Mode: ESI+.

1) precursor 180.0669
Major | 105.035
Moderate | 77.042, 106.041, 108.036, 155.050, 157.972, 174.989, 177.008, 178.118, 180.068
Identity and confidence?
Ion formula C9H10NO3+; adduct and structure open. A better scan would help confirm this. Much of the strong signal is not assigned to this ion. It comes off at 1.5 min.

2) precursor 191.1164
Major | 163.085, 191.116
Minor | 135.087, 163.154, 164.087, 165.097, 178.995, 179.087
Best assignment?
Losses from the precursor: C2H4 to 163.085. Ranked ion formulas (unconfirmed): C11H15N2O+ (36% of fragment height). It comes off at 3.5 min.

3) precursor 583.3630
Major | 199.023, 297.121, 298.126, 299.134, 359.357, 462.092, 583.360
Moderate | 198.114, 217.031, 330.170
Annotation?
Tentative composition C33H52NaO7+. Another ion of the same compound would help confirm this. It comes off at 4.7 min.

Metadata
Organism: Homo sapiens
MS platform: impact
Sample: method: C18 reverse phase, ESI positive, Maxis Impact HD; material: feces; time: day 6; extract: ethanol-water (9:1); clinical group: healthy
Data set: Malawi Legume Study
Repository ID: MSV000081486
